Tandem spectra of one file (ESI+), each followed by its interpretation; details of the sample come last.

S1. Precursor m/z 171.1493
55.0550(15) = C4H7+, 72.0450(81) = C3H6NO+ (loss of C6H13N), 83.0861(26) = C6H11+ (loss of C3H8N2O), 88.9530(25), 89.0714(77) = C3H9N2O+ (loss of C6H10)
106.9635(6), 128.9510(4), 129.9528(4), 147.9899(3), 171.1492(100) = C9H19N2O+ (precursor)
Result: [M+H]+ of C9H18N2O; best candidate, uncertain: 3-Cyclohexyl-1,1-dimethylurea, CN(C)C(=O)NC1CCCCC1. Confidence 0.55. RT = 7.0 min.
Structure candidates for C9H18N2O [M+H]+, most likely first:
3-Cyclohexyl-1,1-dimethylurea, CN(C)C(=O)NC1CCCCC1 55%
none of these 45%

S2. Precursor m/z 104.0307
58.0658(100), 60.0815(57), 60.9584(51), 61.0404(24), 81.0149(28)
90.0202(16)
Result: Unknown. RT = 7.0 min

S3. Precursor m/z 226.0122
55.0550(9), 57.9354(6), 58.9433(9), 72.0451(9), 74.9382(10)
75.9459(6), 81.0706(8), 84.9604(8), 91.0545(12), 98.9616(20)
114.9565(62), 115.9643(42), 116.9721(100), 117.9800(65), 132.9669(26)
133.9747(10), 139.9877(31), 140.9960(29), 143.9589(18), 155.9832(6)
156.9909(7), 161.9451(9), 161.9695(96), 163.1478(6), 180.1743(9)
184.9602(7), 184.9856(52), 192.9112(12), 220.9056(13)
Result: Likely inorganic or metal-containing ion. Confidence 0.80. RT = 7.0 min

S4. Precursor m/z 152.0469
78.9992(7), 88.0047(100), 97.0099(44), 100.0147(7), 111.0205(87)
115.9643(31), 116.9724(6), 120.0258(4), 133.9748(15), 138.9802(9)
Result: Ion formula probably C6H11KNO+. This ion alone may not settle the call. Much of the strong signal is not assigned to this ion. RT = 7.1 min

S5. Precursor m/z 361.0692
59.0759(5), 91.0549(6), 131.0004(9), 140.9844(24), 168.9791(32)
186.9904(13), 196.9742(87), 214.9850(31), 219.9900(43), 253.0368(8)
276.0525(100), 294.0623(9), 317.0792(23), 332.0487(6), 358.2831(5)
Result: Neutral losses: CO2 to 317.0792. Small ions: 91.0549 C7H7+. RT = 7.1 min

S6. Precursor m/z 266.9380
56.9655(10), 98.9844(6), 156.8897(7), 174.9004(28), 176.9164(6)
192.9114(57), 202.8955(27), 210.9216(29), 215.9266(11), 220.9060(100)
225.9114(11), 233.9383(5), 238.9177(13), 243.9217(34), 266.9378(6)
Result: Likely inorganic or metal-containing ion. Confidence 0.80. RT = 7.1 min

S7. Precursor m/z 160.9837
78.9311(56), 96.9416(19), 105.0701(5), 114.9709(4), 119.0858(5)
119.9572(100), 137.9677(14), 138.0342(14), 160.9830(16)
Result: Likely inorganic or metal-containing ion. Confidence 0.80. RT = 7.1 min

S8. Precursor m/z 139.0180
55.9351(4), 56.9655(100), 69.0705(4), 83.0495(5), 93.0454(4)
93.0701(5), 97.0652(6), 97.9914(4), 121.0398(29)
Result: Likely calcium adduct ion: CaC4H7N2O+. This scan alone may not settle the call. Confidence 0.90. RT = 7.2 min

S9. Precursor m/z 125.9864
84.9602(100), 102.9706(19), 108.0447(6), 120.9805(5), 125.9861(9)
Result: Likely calcium adduct ion: CaC3H4NO2+. Confidence 0.65. RT = 7.2 min

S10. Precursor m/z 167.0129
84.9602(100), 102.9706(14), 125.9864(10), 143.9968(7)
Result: Likely calcium adduct ion: CaC5H7N2O2+. Confidence 0.89. RT = 7.2 min

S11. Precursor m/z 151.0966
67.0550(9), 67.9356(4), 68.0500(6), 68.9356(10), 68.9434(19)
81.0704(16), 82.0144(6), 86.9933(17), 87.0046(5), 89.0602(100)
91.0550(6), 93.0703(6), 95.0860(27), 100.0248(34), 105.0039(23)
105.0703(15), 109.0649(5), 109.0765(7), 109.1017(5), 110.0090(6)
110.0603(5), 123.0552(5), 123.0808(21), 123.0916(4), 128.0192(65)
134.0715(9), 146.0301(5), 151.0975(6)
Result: [M+H]+ of C6H14O4, probably Triethylene glycol, OCCOCCOCCO. Much of the strong signal is not assigned to this ion. RT = 7.2 min

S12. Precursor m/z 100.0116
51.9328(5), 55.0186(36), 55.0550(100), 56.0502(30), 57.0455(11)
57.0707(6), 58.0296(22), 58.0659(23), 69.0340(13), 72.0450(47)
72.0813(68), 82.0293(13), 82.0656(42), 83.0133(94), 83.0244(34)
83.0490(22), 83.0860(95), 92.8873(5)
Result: Unknown. RT = 7.2 min

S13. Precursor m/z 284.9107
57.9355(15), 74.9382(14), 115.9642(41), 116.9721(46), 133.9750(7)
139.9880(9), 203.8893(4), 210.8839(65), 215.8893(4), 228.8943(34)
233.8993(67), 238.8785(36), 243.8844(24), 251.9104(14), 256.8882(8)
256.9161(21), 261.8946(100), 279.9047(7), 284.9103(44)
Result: Likely inorganic or metal-containing ion. Confidence 0.80. RT = 7.2 min

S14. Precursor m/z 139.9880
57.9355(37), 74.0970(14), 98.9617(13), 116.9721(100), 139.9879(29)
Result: Likely inorganic or metal-containing ion. Confidence 0.80. RT = 7.2 min

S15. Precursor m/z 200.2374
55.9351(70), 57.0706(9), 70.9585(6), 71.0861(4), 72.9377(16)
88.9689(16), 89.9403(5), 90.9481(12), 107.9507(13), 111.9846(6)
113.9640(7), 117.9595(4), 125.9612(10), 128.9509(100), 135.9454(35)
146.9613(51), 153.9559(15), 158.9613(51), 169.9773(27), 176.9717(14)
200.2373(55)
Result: Ion formula probably C13H30N+. The call may need more than this one scan. Much of the strong signal is not assigned to this ion. RT = 7.3 min

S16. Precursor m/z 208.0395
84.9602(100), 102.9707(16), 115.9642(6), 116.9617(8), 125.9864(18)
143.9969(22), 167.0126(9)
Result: Likely calcium adduct ion: CaC7H10N3O2+. Confidence 0.80. RT = 7.3 min

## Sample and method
Acquired on: Q Exactive
Sample metadata: method: polar C18, positive mode, Q Exactive; run type: blank
Study: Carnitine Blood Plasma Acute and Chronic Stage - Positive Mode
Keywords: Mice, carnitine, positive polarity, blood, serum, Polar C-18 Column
